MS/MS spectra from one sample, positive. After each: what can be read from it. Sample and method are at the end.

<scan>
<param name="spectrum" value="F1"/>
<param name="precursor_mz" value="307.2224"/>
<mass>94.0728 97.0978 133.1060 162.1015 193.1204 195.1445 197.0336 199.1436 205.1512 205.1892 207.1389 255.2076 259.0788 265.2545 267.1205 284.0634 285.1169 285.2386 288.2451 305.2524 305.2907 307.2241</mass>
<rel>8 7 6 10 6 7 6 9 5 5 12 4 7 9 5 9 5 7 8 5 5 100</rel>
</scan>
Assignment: The ion is C17H32NaO3+. This ion alone may not settle the call. Observed at 385 s.

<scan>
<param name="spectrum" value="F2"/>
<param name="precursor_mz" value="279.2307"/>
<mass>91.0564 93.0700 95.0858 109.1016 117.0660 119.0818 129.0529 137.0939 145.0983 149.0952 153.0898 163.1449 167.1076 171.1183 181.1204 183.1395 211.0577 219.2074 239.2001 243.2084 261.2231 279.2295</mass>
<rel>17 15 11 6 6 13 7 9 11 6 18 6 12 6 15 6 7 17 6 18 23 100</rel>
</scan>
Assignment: The ion is C18H31O2+. Observed at 385 s.

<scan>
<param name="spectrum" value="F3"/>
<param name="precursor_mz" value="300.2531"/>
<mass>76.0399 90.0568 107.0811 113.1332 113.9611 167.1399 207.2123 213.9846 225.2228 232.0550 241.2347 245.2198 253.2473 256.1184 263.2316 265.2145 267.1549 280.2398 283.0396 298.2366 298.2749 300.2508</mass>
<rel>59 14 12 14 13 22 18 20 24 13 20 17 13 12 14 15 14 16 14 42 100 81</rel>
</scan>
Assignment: Likely formula C17H33NO3 ([M+H]+, ion C17H34NO3+). Much of the strong signal is not assigned to this ion. Observed at 383 s.

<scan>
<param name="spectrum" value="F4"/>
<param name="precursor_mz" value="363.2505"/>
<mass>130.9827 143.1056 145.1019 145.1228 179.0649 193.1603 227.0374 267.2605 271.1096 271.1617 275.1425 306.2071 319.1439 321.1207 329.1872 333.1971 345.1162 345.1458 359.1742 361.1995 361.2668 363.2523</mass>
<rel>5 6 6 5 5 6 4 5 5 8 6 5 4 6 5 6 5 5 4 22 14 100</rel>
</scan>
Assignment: Tentative composition C22H35O4+. A better scan would help confirm this. Observed at 384 s.

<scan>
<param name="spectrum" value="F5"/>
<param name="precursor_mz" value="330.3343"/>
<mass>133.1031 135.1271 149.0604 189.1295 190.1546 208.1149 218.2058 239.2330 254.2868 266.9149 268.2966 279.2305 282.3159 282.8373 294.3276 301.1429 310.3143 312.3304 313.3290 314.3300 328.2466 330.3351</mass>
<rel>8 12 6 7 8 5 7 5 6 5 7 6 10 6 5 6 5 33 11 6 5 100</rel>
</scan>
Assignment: Tentative composition C20H44NO2+. A better scan would help confirm this. Observed at 381 s.

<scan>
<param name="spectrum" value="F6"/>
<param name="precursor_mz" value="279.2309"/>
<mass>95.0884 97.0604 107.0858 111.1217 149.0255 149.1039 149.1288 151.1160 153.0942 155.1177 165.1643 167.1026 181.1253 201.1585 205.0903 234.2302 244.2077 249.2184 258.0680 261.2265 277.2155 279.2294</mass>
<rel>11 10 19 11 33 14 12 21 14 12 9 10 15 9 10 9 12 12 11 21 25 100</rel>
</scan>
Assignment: Tentative composition C18H31O2+. Observed at 382 s.

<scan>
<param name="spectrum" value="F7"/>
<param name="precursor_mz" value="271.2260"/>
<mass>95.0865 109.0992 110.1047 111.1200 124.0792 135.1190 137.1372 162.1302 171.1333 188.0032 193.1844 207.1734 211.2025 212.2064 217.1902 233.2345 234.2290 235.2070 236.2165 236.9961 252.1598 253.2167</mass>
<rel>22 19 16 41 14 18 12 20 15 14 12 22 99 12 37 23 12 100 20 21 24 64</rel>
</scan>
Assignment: Likely formula C16H30O3 ([M+H]+, ion C16H31O3+). Much of the strong signal is not assigned to this ion. Observed at 379 s.

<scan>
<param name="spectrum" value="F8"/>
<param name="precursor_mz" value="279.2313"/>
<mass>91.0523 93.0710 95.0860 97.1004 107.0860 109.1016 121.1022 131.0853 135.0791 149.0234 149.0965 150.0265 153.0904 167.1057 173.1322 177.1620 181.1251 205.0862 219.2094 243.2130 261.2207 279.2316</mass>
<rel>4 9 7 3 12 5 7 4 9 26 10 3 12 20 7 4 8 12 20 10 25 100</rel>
<annotation>"" "C7H9+" "C7H11+" "C7H13+" "C8H11+" "C8H13+" "C9H13+" "C10H11+" "C9H11O+" "" "C10H13O+" "" "C9H13O2+" "C10H15O2+" "" "C13H21+" "" "" "C16H27+ (loss of C2H4O2)" "" "C18H29O+ (loss of H2O)" "precursor"</annotation>
</scan>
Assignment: The ion is C18H31O2+. (p = 1.00). Observed at 380 s.

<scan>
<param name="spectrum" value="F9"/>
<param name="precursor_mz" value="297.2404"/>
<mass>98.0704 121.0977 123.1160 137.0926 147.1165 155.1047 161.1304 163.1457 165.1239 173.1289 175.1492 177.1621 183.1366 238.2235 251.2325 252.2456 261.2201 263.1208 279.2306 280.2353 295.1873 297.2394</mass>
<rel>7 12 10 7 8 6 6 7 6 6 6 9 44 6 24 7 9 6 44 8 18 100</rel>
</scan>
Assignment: The ion is C18H33O3+. A better scan would help confirm this. Observed at 385 s.

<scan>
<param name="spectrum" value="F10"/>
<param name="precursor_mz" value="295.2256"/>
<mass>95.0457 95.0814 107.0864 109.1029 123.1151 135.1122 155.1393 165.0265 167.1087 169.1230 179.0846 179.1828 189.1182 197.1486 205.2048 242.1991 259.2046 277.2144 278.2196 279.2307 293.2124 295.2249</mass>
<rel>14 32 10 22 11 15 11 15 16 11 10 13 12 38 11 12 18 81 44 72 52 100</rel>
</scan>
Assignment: The ion is C18H31O3+. Observed at 382 s.

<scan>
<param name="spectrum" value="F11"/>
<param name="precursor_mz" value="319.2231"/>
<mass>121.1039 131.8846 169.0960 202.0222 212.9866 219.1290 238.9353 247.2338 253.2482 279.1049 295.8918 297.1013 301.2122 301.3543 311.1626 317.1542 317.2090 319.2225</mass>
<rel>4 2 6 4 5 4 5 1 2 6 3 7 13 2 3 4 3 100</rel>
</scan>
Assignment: Tentative composition C18H32NaO3+. A better scan would help confirm this. Observed at 385 s.

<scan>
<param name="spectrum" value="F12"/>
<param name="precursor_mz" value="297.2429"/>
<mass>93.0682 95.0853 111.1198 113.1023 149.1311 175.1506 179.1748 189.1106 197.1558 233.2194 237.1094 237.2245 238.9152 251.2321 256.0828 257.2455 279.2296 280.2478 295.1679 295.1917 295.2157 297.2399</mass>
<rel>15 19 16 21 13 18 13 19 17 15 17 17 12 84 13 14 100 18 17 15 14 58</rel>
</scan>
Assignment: The ion is C18H33O3+. Much of the strong signal is not assigned to this ion. Observed at 388 s.

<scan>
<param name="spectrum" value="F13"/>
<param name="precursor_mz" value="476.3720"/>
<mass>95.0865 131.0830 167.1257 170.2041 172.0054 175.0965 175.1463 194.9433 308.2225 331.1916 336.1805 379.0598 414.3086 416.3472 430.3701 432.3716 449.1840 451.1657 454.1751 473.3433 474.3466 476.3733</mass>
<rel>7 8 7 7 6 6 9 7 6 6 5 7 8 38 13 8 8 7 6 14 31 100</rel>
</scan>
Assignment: Tentative composition C29H50NO4+. Observed at 381 s.

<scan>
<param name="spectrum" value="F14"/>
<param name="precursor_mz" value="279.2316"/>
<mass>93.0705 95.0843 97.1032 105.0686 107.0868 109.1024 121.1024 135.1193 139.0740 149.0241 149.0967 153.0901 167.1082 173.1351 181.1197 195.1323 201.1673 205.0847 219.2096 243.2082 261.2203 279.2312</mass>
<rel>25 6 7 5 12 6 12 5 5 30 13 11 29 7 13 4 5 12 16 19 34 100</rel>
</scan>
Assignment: The ion is C18H31O2+. A better scan would help confirm this. Observed at 379 s.

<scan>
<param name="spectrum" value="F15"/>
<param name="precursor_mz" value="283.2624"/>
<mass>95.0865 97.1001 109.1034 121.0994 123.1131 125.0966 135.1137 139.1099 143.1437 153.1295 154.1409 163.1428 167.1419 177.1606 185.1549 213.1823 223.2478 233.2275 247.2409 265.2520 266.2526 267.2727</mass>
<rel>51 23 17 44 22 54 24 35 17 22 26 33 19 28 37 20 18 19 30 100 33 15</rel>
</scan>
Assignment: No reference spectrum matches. Ranked ion formulas (unconfirmed): C18H35O2+ 0.84. If right, neutral C18H34O2, [M+H]+. If C18H35O2+: main product ions: 265.2520 C18H33O+, 247.2409 C18H31+, 233.2275 C17H29+, 167.1419 C11H19O+, 143.1437 C9H19O+, 125.0966 C8H13O+, 97.1001 C7H13+, 95.0865 C7H11+. Losses from the precursor: H2O to 265.2520, 2 H2O to 247.2409. Observed at 386 s.

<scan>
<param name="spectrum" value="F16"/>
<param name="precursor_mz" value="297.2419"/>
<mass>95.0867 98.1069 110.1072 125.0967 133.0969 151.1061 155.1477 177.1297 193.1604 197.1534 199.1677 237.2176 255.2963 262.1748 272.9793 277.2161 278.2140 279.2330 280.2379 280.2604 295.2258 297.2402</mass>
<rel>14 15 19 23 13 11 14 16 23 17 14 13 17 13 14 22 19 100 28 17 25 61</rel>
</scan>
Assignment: The ion is C18H33O3+. Observed at 381 s.

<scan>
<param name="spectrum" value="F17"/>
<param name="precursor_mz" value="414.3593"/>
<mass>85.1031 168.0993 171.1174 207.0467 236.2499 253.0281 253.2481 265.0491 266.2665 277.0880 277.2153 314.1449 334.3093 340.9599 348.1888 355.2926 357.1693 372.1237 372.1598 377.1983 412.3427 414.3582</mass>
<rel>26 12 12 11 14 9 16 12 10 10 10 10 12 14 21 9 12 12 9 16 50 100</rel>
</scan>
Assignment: Tentative composition C24H48NO4+. A better scan would help confirm this. Observed at 384 s.

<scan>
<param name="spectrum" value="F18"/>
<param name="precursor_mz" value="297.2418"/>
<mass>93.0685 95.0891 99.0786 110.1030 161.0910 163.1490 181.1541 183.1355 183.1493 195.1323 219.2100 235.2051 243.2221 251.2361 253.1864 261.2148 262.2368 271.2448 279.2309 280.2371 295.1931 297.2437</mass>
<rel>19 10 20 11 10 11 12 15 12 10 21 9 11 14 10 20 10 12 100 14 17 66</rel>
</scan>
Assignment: The ion is C18H33O3+. Observed at 386 s.

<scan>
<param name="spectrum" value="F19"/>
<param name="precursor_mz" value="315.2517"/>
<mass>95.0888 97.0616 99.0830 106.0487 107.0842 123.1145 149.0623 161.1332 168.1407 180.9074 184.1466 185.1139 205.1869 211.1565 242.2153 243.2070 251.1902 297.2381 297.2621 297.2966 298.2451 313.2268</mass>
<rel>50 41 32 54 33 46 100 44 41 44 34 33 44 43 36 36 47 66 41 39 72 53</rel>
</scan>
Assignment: Tentative composition C18H35O4+. Much of the strong signal is not assigned to this ion. Observed at 384 s.

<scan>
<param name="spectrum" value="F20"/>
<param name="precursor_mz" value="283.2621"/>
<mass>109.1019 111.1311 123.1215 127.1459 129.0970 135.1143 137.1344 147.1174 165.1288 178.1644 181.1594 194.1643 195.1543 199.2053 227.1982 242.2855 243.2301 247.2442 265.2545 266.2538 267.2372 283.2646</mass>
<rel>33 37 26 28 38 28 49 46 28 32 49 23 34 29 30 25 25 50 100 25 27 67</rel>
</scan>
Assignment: The ion is C18H35O2+. Much of the strong signal is not assigned to this ion. Observed at 388 s.

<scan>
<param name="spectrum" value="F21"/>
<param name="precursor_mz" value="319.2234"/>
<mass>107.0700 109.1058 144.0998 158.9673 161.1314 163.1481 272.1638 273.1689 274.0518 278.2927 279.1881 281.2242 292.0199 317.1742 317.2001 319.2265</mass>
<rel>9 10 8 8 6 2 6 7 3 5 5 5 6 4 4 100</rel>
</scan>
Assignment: Tentative composition C18H32NaO3+. A better scan would help confirm this. Observed at 384 s.

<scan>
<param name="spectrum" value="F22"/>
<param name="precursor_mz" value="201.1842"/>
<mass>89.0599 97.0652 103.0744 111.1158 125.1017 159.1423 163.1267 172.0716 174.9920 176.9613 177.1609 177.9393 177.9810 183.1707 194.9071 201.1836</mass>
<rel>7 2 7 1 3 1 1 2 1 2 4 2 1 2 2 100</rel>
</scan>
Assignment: [M+H]+ of C12H24O2; a weak lead is Dodecanoic acid, CCCCCCCCCCCC(=O)O or something close to it. Observed at 379 s.

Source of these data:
Species: Homo sapiens
Instrument: maXis
Preparation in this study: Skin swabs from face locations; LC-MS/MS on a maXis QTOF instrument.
Material: facial skin swab
Treatment: Colgate facial cleanser
Time: day 14, 88 hours after use
Title: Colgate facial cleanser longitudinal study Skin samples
Keywords: Facial cleanser, skin, temporal
